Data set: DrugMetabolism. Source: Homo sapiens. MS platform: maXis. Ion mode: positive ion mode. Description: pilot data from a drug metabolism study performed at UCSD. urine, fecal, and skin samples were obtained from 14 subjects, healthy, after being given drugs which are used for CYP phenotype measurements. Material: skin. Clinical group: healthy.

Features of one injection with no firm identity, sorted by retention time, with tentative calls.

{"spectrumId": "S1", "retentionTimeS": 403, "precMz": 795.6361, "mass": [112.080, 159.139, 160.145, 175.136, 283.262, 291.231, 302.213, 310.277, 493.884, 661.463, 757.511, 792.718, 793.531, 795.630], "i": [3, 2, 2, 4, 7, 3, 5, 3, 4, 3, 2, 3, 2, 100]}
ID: Small ions: 160.145 C7H18N3O+, 159.139 C9H19O2+.

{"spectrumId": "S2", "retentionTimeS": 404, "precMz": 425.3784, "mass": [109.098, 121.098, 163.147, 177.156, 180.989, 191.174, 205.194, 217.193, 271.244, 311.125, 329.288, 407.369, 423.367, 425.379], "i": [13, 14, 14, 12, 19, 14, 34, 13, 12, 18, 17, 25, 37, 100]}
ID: The ion is C30H49O+.

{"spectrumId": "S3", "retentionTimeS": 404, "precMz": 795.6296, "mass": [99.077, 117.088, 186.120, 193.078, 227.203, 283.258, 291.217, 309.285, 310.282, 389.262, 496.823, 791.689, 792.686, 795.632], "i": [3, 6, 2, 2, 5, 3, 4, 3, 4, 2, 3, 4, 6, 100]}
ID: No confident match or formula.

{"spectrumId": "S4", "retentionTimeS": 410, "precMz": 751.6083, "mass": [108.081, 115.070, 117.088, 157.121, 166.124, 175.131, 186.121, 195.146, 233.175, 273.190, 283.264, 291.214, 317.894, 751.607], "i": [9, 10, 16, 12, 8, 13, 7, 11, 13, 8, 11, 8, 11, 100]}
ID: Small ions: 108.081 C7H10N+.

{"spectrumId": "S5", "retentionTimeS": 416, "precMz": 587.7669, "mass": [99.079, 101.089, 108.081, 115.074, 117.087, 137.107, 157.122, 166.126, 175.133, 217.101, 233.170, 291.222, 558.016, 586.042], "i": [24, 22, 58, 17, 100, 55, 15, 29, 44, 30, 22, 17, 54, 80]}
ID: Small ions: 108.081 C7H10N+.

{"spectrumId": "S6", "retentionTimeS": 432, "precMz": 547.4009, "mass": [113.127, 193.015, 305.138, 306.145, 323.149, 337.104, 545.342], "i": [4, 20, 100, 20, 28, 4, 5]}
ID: C33H55O6+; most likely C33H54O6 as [M+H]+. No structure assigned. Likely class: Benzene and substituted derivatives.
Ranked candidates for C33H54O6 [M+H]+: Tris(2-ethylhexyl)trimellitate, CCCCC(CC)COC(=O)c1ccc(C(=O)OCC(CC)CCCC)c(C(=O)OCC(CC)CCCC)c1 30%; trioctyl benzene-1,2,4-tricarboxylate, CCCCCCCCOC(=O)c1ccc(C(=O)OCCCCCCCC)c(C(=O)OCCCCCCCC)c1 14%; tris(6-methylheptyl) benzene-1,2,4-tricarboxylate, CC(C)CCCCCOC(=O)c1ccc(C(=O)OCCCCCC(C)C)c(C(=O)OCCCCCC(C)C)c1 9%; trioctan-2-yl benzene-1,2,4-tricarboxylate, CCCCCCC(C)OC(=O)c1ccc(C(=O)OC(C)CCCCCC)c(C(=O)OC(C)CCCCCC)c1 4%; none of these 43%
Annotated peaks: 305.138 C17H21O5+; 323.149 C17H23O6+

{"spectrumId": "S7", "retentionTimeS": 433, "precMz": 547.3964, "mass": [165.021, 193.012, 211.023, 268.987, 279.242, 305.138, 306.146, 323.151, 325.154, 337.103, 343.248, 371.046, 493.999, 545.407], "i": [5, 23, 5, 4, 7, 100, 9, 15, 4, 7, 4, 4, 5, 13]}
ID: C33H55O6+; most likely C33H54O6 as [M+H]+. No structure assigned. Likely class: Benzene and substituted derivatives.
Ranked candidates for C33H54O6 [M+H]+: Tris(2-ethylhexyl)trimellitate, CCCCC(CC)COC(=O)c1ccc(C(=O)OCC(CC)CCCC)c(C(=O)OCC(CC)CCCC)c1 27%; trioctyl benzene-1,2,4-tricarboxylate, CCCCCCCCOC(=O)c1ccc(C(=O)OCCCCCCCC)c(C(=O)OCCCCCCCC)c1 19%; tris(6-methylheptyl) benzene-1,2,4-tricarboxylate, CC(C)CCCCCOC(=O)c1ccc(C(=O)OCCCCCC(C)C)c(C(=O)OCCCCCC(C)C)c1 5%; trioctan-2-yl benzene-1,2,4-tricarboxylate, CCCCCCC(C)OC(=O)c1ccc(C(=O)OC(C)CCCCCC)c(C(=O)OC(C)CCCCCC)c1 4%; none of these 45%
Annotated peaks: 193.012 C9H5O5+; 211.023 C9H7O6+; 305.138 C17H21O5+; 323.151 C17H23O6+; 343.248 C19H35O5+

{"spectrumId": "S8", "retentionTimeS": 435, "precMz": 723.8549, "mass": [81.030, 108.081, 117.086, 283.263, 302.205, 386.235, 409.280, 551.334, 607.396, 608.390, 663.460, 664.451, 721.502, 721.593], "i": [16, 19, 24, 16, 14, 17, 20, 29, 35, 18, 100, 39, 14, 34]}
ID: Small ions: 108.081 C7H10N+.

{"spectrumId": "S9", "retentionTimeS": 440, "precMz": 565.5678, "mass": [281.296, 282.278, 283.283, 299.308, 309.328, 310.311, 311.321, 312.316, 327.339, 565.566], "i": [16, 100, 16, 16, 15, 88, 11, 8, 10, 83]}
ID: [M+H]+ of C36H72N2O2; probably N-[2-(hexadecanoylamino)ethyl]octadecanamide, CCCCCCCCCCCCCCCCCC(=O)NCCNC(=O)CCCCCCCCCCCCCCC or a near isomer.
Ranked candidates for C36H72N2O2 [M+H]+: N-[2-(hexadecanoylamino)ethyl]octadecanamide, CCCCCCCCCCCCCCCCCC(=O)NCCNC(=O)CCCCCCCCCCCCCCC 71%; none of these 29%
Annotated peaks: 281.296 C18H37N2+; 282.278 C18H36NO+; 309.328 C20H41N2+; 310.311 C20H40NO+; 327.339 C20H43N2O+; 565.566 C36H73N2O2+ precursor

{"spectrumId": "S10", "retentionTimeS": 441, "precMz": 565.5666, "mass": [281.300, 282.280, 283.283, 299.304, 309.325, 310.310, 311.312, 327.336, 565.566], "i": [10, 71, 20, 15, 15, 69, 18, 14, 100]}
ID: [M+H]+ of C36H72N2O2; probably N-[2-(hexadecanoylamino)ethyl]octadecanamide, CCCCCCCCCCCCCCCCCC(=O)NCCNC(=O)CCCCCCCCCCCCCCC or a near isomer.
Ranked candidates for C36H72N2O2 [M+H]+: N-[2-(hexadecanoylamino)ethyl]octadecanamide, CCCCCCCCCCCCCCCCCC(=O)NCCNC(=O)CCCCCCCCCCCCCCC 72%; none of these 28%
Annotated peaks: 282.280 C18H36NO+; 299.304 C18H39N2O+; 309.325 C20H41N2+; 310.310 C20H40NO+; 327.336 C20H43N2O+; 565.566 C36H73N2O2+ precursor

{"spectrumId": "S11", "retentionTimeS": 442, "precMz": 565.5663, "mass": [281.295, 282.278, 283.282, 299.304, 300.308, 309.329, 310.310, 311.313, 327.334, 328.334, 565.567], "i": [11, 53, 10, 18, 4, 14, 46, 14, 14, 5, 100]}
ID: [M+H]+ of C36H72N2O2; probably N-[2-(hexadecanoylamino)ethyl]octadecanamide, CCCCCCCCCCCCCCCCCC(=O)NCCNC(=O)CCCCCCCCCCCCCCC or a near isomer.
Ranked candidates for C36H72N2O2 [M+H]+: N-[2-(hexadecanoylamino)ethyl]octadecanamide, CCCCCCCCCCCCCCCCCC(=O)NCCNC(=O)CCCCCCCCCCCCCCC 72%; none of these 28%
Annotated peaks: 281.295 C18H37N2+; 282.278 C18H36NO+; 299.304 C18H39N2O+; 310.310 C20H40NO+; 327.334 C20H43N2O+; 565.567 C36H73N2O2+ precursor

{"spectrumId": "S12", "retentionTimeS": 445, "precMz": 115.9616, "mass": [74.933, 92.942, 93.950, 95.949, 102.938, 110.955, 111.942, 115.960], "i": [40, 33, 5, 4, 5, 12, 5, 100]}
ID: Reads as inorganic or metal-containing ion. A better scan would help confirm this.

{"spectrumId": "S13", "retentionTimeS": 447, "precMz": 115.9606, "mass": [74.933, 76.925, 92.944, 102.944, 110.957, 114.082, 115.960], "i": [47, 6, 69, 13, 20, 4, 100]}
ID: Reads as inorganic or metal-containing ion.

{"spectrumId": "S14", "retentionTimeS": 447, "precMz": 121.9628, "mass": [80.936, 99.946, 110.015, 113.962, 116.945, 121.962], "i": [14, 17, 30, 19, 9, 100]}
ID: Reads as inorganic or metal-containing ion. A better scan would help confirm this.

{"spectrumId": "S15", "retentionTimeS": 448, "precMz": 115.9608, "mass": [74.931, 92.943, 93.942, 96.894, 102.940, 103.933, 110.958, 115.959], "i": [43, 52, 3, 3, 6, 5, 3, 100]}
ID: Reads as inorganic or metal-containing ion.

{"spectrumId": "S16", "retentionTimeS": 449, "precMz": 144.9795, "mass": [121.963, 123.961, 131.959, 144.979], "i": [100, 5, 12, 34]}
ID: Reads as inorganic or metal-containing ion. A better scan would help confirm this.

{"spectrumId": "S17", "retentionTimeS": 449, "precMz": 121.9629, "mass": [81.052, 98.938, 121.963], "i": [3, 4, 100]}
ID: Reads as inorganic or metal-containing ion. A better scan would help confirm this.

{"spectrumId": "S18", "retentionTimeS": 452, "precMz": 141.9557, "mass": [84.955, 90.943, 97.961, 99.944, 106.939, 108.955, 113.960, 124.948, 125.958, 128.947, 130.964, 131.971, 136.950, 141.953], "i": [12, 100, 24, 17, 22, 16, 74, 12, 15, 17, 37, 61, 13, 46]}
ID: Reads as inorganic or metal-containing ion.

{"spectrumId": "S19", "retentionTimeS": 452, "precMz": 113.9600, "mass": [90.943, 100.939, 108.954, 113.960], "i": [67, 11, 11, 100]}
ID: Reads as inorganic or metal-containing ion.

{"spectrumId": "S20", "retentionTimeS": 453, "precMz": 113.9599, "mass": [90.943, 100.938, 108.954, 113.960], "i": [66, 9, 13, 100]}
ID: Reads as inorganic or metal-containing ion.

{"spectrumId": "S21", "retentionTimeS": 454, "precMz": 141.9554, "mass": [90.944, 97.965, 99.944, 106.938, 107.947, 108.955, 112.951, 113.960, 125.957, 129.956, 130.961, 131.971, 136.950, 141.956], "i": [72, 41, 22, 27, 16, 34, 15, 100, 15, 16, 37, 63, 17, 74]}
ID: Reads as inorganic or metal-containing ion.

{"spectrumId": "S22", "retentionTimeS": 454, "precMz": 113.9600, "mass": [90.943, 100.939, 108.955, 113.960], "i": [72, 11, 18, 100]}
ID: Reads as inorganic or metal-containing ion.

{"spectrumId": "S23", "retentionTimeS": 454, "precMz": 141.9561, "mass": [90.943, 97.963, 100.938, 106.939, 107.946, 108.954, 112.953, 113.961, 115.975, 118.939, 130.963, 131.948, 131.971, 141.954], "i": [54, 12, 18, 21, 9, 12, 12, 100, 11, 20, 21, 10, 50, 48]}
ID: Reads as inorganic or metal-containing ion.

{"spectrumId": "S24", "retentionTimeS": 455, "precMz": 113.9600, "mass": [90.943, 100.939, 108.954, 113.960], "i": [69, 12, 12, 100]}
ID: Reads as inorganic or metal-containing ion.
